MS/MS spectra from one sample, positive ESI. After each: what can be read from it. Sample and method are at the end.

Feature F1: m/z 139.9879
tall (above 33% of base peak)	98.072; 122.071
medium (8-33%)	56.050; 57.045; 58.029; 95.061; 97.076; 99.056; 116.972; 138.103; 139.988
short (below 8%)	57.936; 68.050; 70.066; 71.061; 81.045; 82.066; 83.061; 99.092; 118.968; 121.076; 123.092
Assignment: Not annotated. Retention time: 5.4 min.

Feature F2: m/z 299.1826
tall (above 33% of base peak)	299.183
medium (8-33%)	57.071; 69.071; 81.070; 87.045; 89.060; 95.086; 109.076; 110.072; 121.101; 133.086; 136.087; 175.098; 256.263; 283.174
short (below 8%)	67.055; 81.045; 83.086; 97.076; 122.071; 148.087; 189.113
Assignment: Fragments with one fitting formula: 148.087 C8H10N3+, 136.087 C7H10N3+, 133.086 C6H13O3+, 122.071 C6H8N3+, 121.101 C9H13+, 110.072 C5H8N3+, 109.076 C6H9N2+, 97.076 C5H9N2+, 95.086 C7H11+, 89.060 C4H9O2+, 87.045 C4H7O2+, 83.086 C6H11+, 81.070 C6H9+, 81.045 C4H5N2+, 67.055 C5H7+. Commonly read as 133.086 (polyethylene glycol unit), 110.072 (histidine immonium), 89.060 (polyethylene glycol unit), though other structures fit. Retention time: 5.4 min.

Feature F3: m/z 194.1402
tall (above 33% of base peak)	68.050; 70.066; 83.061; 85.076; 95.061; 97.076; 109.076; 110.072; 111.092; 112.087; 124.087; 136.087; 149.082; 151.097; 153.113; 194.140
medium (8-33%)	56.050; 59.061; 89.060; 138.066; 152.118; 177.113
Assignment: Tentative composition C9H16N5+. Estimated probability 0.57. Retention time: 5.4 min.
Peak formulas, by exact mass: 194.140: C9H16N5+ precursor; 153.113: C7H13N4+ (C2H3N lost); 152.118: C8H14N3+ (CH2N2 lost); 151.097: C7H11N4+ (C2H5N lost); 149.082: C7H9N4+ (C2H7N lost); 136.087: C7H10N3+ (C2H6N2 lost); 124.087: C6H10N3+ (C3H6N2 lost); 112.087: C5H10N3+ (C4H6N2 lost); 111.092: C6H11N2+ (C3H5N3 lost); 110.072: C5H8N3+ (C4H8N2 lost); 109.076: C6H9N2+ (C3H7N3 lost); 97.076: C5H9N2+ (C4H7N3 lost); 95.061: C5H7N2+ (C4H9N3 lost); 85.076: C4H9N2+ (C5H7N3 lost); 83.061: C4H7N2+ (C5H9N3 lost); 70.066: C4H8N+ (C5H8N4 lost); 68.050: C4H6N+ (C5H10N4 lost); 59.061: C2H7N2+ (C7H9N3 lost); 56.050: C3H6N+ (C6H10N4 lost)

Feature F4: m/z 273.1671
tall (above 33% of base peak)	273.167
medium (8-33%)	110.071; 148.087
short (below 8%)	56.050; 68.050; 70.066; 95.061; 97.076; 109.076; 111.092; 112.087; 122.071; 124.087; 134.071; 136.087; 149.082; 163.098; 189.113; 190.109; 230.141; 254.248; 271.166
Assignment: Fragments with one fitting formula: 163.098 C8H11N4+, 149.082 C7H9N4+, 148.087 C8H10N3+, 136.087 C7H10N3+, 134.071 C7H8N3+, 124.087 C6H10N3+, 122.071 C6H8N3+, 112.087 C5H10N3+, 111.092 C6H11N2+, 110.071 C5H8N3+, 109.076 C6H9N2+, 97.076 C5H9N2+, 95.061 C5H7N2+. Commonly read as 110.071 (histidine immonium), though other structures fit. Retention time: 5.4 min.

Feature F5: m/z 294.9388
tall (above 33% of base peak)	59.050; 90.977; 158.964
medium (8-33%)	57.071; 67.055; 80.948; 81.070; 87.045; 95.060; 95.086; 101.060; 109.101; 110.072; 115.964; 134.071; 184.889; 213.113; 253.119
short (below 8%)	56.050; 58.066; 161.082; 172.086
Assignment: Probably not a sample metabolite as such: salt cluster ion, C4H4O8Na5+. Estimated probability 0.91. Retention time: 5.4 min.

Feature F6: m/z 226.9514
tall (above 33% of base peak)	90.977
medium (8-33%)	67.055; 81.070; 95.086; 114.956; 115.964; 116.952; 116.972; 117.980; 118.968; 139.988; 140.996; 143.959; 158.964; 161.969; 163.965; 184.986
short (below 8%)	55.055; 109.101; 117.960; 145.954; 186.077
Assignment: Likely inorganic or metal-containing ion. Estimated probability 0.80. Retention time: 5.4 min.

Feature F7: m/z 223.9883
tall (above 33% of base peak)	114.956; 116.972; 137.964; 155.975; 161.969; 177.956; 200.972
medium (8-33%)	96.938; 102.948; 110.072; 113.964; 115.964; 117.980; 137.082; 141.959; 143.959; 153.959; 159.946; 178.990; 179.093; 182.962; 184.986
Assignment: Likely inorganic or metal-containing ion. Estimated probability 0.65. Retention time: 5.4 min.

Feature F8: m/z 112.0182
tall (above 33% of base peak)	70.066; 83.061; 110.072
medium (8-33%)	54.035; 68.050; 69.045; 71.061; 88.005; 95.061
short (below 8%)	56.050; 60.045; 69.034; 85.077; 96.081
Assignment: Not annotated. Retention time: 5.4 min.

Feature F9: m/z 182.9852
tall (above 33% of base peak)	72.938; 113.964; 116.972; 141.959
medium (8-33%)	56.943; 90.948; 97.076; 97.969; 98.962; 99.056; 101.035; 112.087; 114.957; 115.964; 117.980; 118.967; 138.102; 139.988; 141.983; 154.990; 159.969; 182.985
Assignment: Mass differences fit CO to 154.990. Retention time: 5.4 min.

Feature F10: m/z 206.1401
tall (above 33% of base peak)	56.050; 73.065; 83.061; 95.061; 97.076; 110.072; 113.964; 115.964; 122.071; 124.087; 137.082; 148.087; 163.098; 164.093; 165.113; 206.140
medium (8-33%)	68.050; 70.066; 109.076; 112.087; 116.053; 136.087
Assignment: Tentative composition C10H16N5+. Estimated probability 0.68. Retention time: 5.5 min.
Peak formulas, by exact mass: 206.140: C10H16N5+ precursor; 165.113: C8H13N4+ (C2H3N lost); 164.093: C7H10N5+ (C3H6 lost); 163.098: C8H11N4+ (C2H5N lost); 148.087: C8H10N3+ (C2H6N2 lost); 137.082: C6H9N4+ (C4H7N lost); 136.087: C7H10N3+ (C3H6N2 lost); 124.087: C6H10N3+ (C4H6N2 lost); 122.071: C6H8N3+ (C4H8N2 lost); 112.087: C5H10N3+ (C5H6N2 lost); 110.072: C5H8N3+ (C5H8N2 lost); 109.076: C6H9N2+ (C4H7N3 lost); 97.076: C5H9N2+ (C5H7N3 lost); 95.061: C5H7N2+ (C5H9N3 lost); 83.061: C4H7N2+ (C6H9N3 lost); 70.066: C4H8N+ (C6H8N4 lost); 68.050: C4H6N+ (C6H10N4 lost); 56.050: C3H6N+ (C7H10N4 lost)

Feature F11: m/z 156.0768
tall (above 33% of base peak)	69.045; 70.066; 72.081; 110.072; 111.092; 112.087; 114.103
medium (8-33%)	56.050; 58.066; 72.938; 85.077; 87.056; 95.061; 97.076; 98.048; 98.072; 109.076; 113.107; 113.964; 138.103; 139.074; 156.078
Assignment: Tentatively histidine, NC(Cc1c[nH]cn1)C(=O)O (C6H9N3O2, [M+H]+). Estimated probability 0.60. Retention time: 5.5 min.
Peak formulas, by exact mass: 156.078: C6H10N3O2+ precursor; 139.074: C6H9N3O+•; 112.087: C5H10N3+ (CO2 lost); 110.072: C5H8N3+ (CH2O2 lost); 98.072: C4H8N3+ (C2H2O2 lost); 97.076: C5H9N2+ (CHNO2 lost); 95.061: C5H7N2+ (CH3NO2 lost); 87.056: C3H7N2O+ (C3H3NO lost); 85.077: C4H9N2+ (C2HNO2 lost); 72.081: C4H10N+ (C2N2O2 lost); 70.066: C4H8N+ (C2H2N2O2 lost); 69.045: C3H5N2+ (C3H5NO2 lost); 58.066: C3H8N+ (C3H2N2O2 lost); 56.050: C3H6N+ (C3H4N2O2 lost)
Ranked candidates for C6H9N3O2 [M+H]+: 0.60 histidine, NC(Cc1c[nH]cn1)C(=O)O; 0.40 none of these

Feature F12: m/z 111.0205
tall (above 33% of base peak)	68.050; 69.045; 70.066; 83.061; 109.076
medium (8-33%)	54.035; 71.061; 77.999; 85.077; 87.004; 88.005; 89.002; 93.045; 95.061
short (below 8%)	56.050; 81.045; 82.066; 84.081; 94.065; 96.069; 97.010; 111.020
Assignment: Not annotated. Retention time: 5.5 min.

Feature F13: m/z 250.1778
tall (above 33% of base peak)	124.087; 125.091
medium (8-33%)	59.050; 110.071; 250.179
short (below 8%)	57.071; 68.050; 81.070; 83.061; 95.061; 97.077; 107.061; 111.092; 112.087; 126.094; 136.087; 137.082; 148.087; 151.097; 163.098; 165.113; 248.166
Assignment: Fragments with one fitting formula: 165.113 C8H13N4+, 163.098 C8H11N4+, 137.082 C6H9N4+, 81.070 C6H9+, 68.050 C4H6N+. Retention time: 5.5 min.

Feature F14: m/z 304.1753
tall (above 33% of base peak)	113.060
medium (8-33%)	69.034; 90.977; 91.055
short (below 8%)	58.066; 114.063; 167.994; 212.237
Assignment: Likely C=C(C)C(=O)OCCOCCOCCOC(=O)C(=C)C (C14H22O6, [M+NH4]+). Class: Carboxylic acids and derivatives. Estimated probability 0.74. Retention time: 5.5 min.
Peak formulas, by exact mass: 113.060: C6H9O2+ (piece *CCOC(=O)C(=C)C); 91.055: C7H7+; 69.034: C4H5O+ (piece *C(=O)C(=C)C)
Ranked candidates for C14H22O6 [M+NH4]+: 0.74 C=C(C)C(=O)OCCOCCOCCOC(=O)C(=C)C; 0.26 none of these

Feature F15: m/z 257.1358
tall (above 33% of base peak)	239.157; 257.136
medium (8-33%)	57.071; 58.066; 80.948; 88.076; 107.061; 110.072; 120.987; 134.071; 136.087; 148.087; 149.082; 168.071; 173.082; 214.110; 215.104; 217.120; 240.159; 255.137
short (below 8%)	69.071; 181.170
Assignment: Fragments with one fitting formula: 149.082 C7H9N4+, 148.087 C8H10N3+, 136.087 C7H10N3+, 134.071 C7H8N3+, 110.072 C5H8N3+, 107.061 C6H7N2+, 88.076 C4H10NO+. Retention time: 5.5 min.

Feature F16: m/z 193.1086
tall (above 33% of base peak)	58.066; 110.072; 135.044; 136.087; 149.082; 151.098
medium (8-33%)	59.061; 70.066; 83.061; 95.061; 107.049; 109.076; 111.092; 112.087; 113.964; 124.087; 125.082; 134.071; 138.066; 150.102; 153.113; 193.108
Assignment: Tentative composition C9H13N4O+. Another ion of the same compound would help confirm this. Estimated probability 0.88. Retention time: 5.5 min.
Peak formulas, by exact mass: 193.108: C9H13N4O+ precursor; 151.098: C7H11N4+ (C2H2O lost); 150.102: C8H12N3+ (HNCO lost); 149.082: C7H9N4+ (C2H4O lost); 138.066: C6H8N3O+ (C3H5N lost); 136.087: C7H10N3+ (C2H3NO lost); 134.071: C7H8N3+ (C2H5NO lost); 125.082: C5H9N4+ (C4H4O lost); 124.087: C6H10N3+ (C3H3NO lost); 112.087: C5H10N3+ (C4H3NO lost); 111.092: C6H11N2+ (C3H2N2O lost); 110.072: C5H8N3+ (C4H5NO lost); 109.076: C6H9N2+ (C3H4N2O lost); 107.049: C7H7O+ (C2H6N4 lost); 95.061: C5H7N2+ (C4H6N2O lost); 83.061: C4H7N2+ (C5H6N2O lost); 70.066: C4H8N+ (C5H5N3O lost); 59.061: C2H7N2+ (C7H6N2O lost); 58.066: C3H8N+ (C6H5N3O lost)

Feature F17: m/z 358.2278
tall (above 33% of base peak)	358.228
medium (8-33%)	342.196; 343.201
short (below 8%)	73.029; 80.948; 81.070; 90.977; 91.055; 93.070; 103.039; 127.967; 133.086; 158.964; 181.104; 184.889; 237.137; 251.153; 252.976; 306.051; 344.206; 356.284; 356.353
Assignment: C24H28N3+; most likely C24H28N3 as [M]+. No structure assigned. Estimated probability 0.73. Retention time: 5.5 min.
Peak formulas, by exact mass: 358.228: C24H28N3+ precursor; 342.196: C23H24N3+ (CH4 lost); 93.070: C7H9+; 91.055: C7H7+; 81.070: C6H9+
Ranked candidates: 0.40 CNc1ccc(C(=C2C=CC(=[N+](C)C)C=C2)c2ccc(N(C)C)cc2)cc1 as [M]+; 0.05 CNc1ccc(C(O)(c2ccc(N(C)C)cc2)c2ccc(N(C)C)cc2)cc1 as [M+H-H2O]+; 0.55 none of these

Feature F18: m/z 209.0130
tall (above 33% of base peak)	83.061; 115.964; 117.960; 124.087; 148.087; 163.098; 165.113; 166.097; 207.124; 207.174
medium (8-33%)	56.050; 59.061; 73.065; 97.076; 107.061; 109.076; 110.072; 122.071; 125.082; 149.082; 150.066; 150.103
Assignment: Likely inorganic or metal-containing ion. This scan alone may not settle the call. Estimated probability 0.78. Retention time: 5.5 min.

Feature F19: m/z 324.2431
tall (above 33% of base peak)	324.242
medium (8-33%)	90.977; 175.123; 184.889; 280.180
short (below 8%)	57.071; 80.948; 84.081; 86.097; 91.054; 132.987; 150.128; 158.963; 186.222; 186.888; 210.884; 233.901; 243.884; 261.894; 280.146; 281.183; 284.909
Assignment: Tentative composition C21H30N3+. Retention time: 5.5 min.

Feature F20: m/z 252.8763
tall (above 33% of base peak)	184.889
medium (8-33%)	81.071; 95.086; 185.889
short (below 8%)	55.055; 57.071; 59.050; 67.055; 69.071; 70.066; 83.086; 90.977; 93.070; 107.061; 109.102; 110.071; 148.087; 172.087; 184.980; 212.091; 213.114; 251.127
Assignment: Not annotated. Retention time: 5.5 min.

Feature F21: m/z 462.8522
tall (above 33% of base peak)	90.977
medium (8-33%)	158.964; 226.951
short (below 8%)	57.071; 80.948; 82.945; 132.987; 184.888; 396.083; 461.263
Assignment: Probably not a sample metabolite as such: salt cluster ion, C4H8O10Cl2Na6K+. Estimated probability 0.87. Retention time: 5.6 min.

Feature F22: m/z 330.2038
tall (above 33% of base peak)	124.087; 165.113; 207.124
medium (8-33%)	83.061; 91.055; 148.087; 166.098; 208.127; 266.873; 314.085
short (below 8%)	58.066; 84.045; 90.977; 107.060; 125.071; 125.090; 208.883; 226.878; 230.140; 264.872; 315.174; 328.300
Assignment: Ranked ion formulas (unconfirmed): C16H24N7O+, score 0.12. Fragments with one fitting formula: 166.098 C8H12N3O+, 165.113 C8H13N4+, 124.087 C6H10N3+, 107.060 C6H7N2+, 91.055 C7H7+, 83.061 C4H7N2+. Commonly read as 91.055 (benzyl or tropylium), though other structures fit. Retention time: 5.6 min.

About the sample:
Organism or sample type: Mus musculus
Acquired on: Q Exactive
Study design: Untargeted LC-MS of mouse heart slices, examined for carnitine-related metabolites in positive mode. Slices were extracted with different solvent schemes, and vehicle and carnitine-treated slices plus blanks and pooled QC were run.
Run type: standard
Method: C8 column, positive mode, Q Exactive
Project: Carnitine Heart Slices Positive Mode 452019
